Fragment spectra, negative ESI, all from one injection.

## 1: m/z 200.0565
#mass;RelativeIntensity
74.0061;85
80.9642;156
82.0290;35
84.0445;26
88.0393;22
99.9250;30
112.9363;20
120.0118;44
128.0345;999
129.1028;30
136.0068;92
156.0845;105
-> By mass alone: 128.0345 C5H6NO3-. Ranked ion formulas (unconfirmed): C8H10NO5- 0.66. The first would be C8H11NO5 as [M-H]-. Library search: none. The spectrum may be mixed. RT 0.8 min. Energy setting: 40.

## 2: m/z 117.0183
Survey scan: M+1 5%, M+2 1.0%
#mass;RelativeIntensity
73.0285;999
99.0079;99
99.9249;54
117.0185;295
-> [M-H]- of C4H6O4, probably Succinic acid, O=C(O)CCC(=O)O. RT 0.8 min. Energy setting: 40.
Possible structures for C4H6O4 [M-H]- (probability): Succinic acid, O=C(O)CCC(=O)O: 0.72; not listed: 0.28
Fragment ions: m/z 73.0285 C3H5O2- loss of CO2; m/z 99.0079 C4H3O3- loss of H2O; m/z 117.0185 precursor

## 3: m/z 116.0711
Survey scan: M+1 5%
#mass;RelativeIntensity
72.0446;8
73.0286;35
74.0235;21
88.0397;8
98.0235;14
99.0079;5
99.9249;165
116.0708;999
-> The ion is C5H10NO2-. RT 0.8 min. Energy setting: 40.

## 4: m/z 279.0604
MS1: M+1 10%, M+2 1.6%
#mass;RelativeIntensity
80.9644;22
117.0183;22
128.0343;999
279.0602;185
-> C10H12N2NaO6-; most likely C10H14N2O6 as [M+Na-2H]-. No structure assigned. Likely class: Carboxylic acids and derivatives. This ion alone may not settle the call. RT 0.9 min. Energy setting: 40.
Fragment ions: m/z 128.0343 C5H6NO3-; m/z 279.0602 precursor

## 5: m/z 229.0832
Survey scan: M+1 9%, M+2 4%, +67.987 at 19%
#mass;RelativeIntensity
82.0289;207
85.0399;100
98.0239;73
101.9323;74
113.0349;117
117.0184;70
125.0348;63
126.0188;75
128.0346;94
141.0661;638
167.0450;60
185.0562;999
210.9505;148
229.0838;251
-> [M-H]- of C9H14N2O5; a weak lead is CC(O)C(NC(=O)C1CCC(=O)N1)C(=O)O or something close to it. Likely class: Carboxylic acids and derivatives. RT 0.9 min. Energy setting: 40.
Possible structures for C9H14N2O5 [M-H]- (probability): CC(O)C(NC(=O)C1CCC(=O)N1)C(=O)O: 0.70; not listed: 0.30
Fragment ions: m/z 82.0289 C4H4NO-; m/z 85.0399 C3H5N2O-; m/z 98.0239 C4H4NO2-; m/z 113.0349 C4H5N2O2-; m/z 117.0184 C4H5O4-; m/z 125.0348 C5H5N2O2-; m/z 126.0188 C5H4NO3-; m/z 128.0346 C5H6NO3-; m/z 141.0661 C6H9N2O2- loss of C3H4O3; m/z 167.0450 C7H7N2O3- loss of C2H6O2; m/z 185.0562 C7H9N2O4- loss of C2H4O

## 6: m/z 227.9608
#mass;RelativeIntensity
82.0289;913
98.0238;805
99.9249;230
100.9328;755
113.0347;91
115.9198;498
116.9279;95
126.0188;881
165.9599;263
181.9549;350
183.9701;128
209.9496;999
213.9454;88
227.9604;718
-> Reads as inorganic or metal-containing ion. RT 0.9 min. Energy setting: 40.

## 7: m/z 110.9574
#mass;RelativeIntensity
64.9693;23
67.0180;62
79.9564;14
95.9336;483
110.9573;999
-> Tentatively (sulfanylsulfonyl)methane, CS(=O)(=O)S (CH4O2S2, [M-H]-). The spectrum may be mixed. RT 0.9 min. Energy setting: 40.
Possible structures for CH4O2S2 [M-H]- (probability): (sulfanylsulfonyl)methane, CS(=O)(=O)S: 0.52; sulfinosulfanylmethane, CSS(=O)O: 0.14; not listed: 0.34
Fragment ions: m/z 64.9693 HO2S- loss of CH2S; m/z 110.9573 precursor

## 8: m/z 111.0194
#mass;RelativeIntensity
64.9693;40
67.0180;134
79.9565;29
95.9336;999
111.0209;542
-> Reads as inorganic or metal-containing ion. The spectrum may be mixed. RT 0.9 min. Energy setting: 40.

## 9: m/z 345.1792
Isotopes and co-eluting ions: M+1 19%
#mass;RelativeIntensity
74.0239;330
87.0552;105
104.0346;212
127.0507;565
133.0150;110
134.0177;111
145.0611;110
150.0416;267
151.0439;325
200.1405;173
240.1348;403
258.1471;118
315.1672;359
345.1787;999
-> Losses from the precursor: CH2O to 315.1672. By mass alone: 104.0346 C3H6NO3-, 87.0552 C3H7N2O-, 74.0239 C2H4NO2-. Ranked ion formulas (unconfirmed): C19H25N2O4- 0.15. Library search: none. RT 0.9 min. Energy setting: 40.

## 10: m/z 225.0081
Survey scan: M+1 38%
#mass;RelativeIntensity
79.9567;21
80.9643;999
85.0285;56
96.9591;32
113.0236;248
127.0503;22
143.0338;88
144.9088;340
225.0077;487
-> By mass alone: 113.0236 C5H5O3-, 85.0285 C4H5O2-. Formula: undetermined. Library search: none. RT 0.9 min. Energy setting: 40.

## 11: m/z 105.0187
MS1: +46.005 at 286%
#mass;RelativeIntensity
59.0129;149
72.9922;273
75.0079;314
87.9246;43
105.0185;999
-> Ion formula probably C3H5O4-. RT 0.9 min. Energy setting: 40.
Fragment ions: m/z 59.0129 C2H3O2- loss of CH2O2; m/z 72.9922 C2HO3- loss of CH4O; m/z 75.0079 C2H3O3- loss of CH2O; m/z 105.0185 precursor

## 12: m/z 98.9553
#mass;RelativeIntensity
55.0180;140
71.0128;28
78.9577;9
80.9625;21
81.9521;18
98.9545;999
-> Formula: undetermined. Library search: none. The spectrum may be mixed. RT 0.9 min. Energy setting: 40.

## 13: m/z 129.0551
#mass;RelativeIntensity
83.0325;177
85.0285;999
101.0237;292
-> C6H9O3-; most likely C6H10O3 as [M-H]-. No structure assigned. The spectrum may be mixed. RT 0.9 min. Energy setting: 40.
Possible structures for C6H10O3 [M-H]- (probability): 4-methyl-2-oxopentanoic acid, CC(C)CC(=O)C(=O)O: 0.25; 4-hydroxy-2-methylidenepentanoic acid, C=C(CC(C)O)C(=O)O: 0.13; 2-Oxohexanoic acid, CCCCC(=O)C(=O)O: 0.06; 2-ethenoxybutanoic acid, C=COC(CC)C(=O)O: 0.04; not listed: 0.52
Fragment ions: m/z 85.0285 C4H5O2- loss of C2H4O; m/z 101.0237 C4H5O3- loss of C2H4

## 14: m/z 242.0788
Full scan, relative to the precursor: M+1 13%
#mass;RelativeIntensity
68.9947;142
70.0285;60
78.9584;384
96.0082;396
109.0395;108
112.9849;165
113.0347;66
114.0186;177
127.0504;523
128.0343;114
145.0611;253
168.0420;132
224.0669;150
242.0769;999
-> Losses from the precursor: H2O to 224.0669, C5H7NO3 to 113.0347. By mass alone: 128.0343 C5H6NO3-, 114.0186 C4H4NO3-, 109.0395 C5H5N2O-, 96.0082 C4H2NO2-, 70.0285 C3H4NO-. Formula: undetermined. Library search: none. RT 0.9 min. Energy setting: 40.

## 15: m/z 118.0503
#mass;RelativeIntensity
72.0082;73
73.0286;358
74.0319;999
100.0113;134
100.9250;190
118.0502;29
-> C4H8NO3-; most likely C4H9NO3 as [M-H]-. No structure assigned. The spectrum may be mixed. RT 0.9 min. Energy setting: 40.
